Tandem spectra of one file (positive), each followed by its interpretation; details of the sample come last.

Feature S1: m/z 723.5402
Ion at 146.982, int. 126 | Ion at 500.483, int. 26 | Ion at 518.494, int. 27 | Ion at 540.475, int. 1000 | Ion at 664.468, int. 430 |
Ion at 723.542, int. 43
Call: A weak lead: SM 34:2;O2, C39H77N2O6P, [M+Na]+. Eluted at 976 s.

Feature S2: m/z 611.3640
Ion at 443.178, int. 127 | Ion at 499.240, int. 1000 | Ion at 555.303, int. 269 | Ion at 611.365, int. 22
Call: Ion formula probably C40H52O3P+. Likely class: Benzene and substituted derivatives. Eluted at 979 s.
Candidates for C40H51O3P [M+H]+, with the chance of each: CC(C)(C)c1ccc(OP(Oc2ccc(-c3ccccc3)cc2)Oc2ccc(C(C)(C)C)cc2C(C)(C)C)c(C(C)(C)C)c1 (in silico) 10%; none of these 90%

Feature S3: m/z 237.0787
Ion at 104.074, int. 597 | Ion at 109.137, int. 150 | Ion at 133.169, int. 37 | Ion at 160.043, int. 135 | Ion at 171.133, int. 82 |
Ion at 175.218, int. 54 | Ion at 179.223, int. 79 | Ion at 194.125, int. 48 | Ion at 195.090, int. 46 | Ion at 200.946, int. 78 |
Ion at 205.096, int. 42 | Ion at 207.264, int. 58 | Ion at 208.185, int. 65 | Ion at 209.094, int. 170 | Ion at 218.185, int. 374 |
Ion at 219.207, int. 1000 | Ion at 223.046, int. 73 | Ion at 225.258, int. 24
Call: Ion formula probably C12H14ClN2O+. This scan alone may not settle the call. Much of the strong signal is not assigned to this ion. Eluted at 987 s.

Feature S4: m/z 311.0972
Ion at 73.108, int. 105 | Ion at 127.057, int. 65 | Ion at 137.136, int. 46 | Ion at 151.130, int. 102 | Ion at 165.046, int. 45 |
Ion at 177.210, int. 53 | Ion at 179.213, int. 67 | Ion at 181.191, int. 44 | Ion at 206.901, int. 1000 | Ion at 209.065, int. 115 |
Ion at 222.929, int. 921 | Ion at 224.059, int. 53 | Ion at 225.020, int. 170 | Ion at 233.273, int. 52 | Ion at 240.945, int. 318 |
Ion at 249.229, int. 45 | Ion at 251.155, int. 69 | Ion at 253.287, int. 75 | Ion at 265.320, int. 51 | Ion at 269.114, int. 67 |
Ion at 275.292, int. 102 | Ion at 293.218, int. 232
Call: Likely siloxane background ion. This scan alone may not settle the call. Eluted at 992 s.

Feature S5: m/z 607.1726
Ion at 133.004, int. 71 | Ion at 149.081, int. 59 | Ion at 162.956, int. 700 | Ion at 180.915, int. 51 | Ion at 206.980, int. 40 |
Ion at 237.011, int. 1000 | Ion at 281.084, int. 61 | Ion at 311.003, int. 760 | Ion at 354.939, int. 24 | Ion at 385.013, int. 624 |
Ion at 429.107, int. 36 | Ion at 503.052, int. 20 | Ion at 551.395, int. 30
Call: Formula candidates: C31H31N2O9S+ (score 0.14, explains 86%). Eluted at 995 s.

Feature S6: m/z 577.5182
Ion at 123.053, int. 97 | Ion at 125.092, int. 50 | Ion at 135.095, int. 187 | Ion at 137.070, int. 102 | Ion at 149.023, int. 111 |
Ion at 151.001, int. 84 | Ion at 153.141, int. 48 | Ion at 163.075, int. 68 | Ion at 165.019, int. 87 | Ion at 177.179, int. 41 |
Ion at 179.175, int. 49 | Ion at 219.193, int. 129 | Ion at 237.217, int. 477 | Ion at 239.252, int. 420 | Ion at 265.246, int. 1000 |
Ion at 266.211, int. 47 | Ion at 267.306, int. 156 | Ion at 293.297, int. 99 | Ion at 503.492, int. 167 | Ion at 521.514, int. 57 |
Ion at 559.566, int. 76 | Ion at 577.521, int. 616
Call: Ion formula probably C37H69O4+. This scan alone may not settle the call. Much of the strong signal is not assigned to this ion. Eluted at 1009 s.

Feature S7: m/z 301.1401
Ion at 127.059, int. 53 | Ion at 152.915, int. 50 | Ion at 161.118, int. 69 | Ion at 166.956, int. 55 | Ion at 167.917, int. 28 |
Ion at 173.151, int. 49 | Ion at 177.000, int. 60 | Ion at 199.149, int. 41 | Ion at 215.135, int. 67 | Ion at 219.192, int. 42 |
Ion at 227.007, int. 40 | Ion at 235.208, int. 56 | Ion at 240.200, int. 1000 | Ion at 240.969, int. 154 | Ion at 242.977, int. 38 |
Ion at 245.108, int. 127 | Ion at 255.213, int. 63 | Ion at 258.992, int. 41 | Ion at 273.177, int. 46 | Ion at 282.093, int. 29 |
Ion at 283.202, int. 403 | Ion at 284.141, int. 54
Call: Composition C16H22NaO4+; not identified further. Another ion of the same compound would help confirm this. Much of the strong signal is not assigned to this ion. Eluted at 1011 s.

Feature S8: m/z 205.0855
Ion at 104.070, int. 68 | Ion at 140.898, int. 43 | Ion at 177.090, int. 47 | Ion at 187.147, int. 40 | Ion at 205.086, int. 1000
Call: Ion formula probably C12H13O3+. Eluted at 1011 s.

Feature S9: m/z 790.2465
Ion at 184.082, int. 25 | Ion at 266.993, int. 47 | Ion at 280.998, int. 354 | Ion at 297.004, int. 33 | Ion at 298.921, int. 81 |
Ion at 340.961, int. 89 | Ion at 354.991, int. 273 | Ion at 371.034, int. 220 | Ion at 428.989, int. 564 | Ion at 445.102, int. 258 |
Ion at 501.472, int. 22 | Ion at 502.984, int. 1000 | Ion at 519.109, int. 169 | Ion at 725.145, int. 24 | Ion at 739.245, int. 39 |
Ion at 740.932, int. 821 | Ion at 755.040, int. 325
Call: Likely siloxane background ion. This scan alone may not settle the call. Eluted at 1020 s.

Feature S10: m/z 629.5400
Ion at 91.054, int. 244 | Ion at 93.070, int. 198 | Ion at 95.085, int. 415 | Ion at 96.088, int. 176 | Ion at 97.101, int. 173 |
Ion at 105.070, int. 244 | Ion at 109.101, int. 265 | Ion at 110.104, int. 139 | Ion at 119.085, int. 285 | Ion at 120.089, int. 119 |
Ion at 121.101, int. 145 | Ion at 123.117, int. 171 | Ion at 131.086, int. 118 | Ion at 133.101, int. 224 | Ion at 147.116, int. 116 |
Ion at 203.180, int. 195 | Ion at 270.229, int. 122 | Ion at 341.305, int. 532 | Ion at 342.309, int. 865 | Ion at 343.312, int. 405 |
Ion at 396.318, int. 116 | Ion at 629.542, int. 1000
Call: Ion formula probably C41H71O4+. The selected precursor is its M+2 isotope peak. Eluted at 1024 s.

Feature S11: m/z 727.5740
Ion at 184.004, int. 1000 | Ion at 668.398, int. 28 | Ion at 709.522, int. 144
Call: Likely formula C41H79N2O6P ([M+H]+, ion C41H80N2O6P+). This scan alone may not settle the call. Eluted at 1025 s.

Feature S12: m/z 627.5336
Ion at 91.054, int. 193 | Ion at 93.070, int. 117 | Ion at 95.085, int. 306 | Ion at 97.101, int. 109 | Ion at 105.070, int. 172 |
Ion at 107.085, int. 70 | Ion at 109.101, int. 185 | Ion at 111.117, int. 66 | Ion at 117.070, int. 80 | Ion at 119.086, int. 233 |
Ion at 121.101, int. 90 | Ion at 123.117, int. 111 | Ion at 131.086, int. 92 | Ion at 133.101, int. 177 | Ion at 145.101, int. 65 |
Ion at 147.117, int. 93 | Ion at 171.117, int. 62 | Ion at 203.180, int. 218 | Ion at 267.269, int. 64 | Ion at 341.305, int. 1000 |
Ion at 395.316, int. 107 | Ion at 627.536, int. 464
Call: Ion formula probably C41H71O4+. Eluted at 1026 s.

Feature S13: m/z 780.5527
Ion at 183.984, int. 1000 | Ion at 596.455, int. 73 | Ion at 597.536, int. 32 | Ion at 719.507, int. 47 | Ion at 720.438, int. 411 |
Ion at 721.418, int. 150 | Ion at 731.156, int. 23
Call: Composition C44H79NO8P+; not identified further. This scan alone may not settle the call. Much of the strong signal is not assigned to this ion. Eluted at 1027 s.

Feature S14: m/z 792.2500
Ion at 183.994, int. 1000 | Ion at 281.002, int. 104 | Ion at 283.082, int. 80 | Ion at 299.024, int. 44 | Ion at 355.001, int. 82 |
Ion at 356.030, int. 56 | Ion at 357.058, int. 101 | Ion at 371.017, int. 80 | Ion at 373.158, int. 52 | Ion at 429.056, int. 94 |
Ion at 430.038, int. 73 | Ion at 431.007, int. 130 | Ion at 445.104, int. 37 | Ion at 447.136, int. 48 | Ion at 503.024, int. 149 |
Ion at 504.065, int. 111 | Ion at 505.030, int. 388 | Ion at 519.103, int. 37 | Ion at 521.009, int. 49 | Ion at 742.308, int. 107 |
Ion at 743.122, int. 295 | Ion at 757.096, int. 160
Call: Likely siloxane background ion. This scan alone may not settle the call. Eluted at 1029 s.

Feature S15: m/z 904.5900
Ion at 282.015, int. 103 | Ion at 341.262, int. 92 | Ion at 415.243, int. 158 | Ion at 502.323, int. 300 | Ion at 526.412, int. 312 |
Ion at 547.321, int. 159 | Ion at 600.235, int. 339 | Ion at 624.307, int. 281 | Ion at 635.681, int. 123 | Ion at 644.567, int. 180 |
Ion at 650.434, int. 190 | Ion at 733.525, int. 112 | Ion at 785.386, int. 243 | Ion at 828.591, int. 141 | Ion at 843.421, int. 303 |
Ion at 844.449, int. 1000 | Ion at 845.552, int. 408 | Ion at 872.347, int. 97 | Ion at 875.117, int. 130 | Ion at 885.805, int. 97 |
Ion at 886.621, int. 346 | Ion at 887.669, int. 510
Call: Ion formula probably C47H87NO13P+. Much of the strong signal is not assigned to this ion. Eluted at 1030 s.

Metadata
Instrument: LTQ Velos ETD
Run type: pooled QC
Method: LC-MS/MS lipidomics positive mode
Dataset: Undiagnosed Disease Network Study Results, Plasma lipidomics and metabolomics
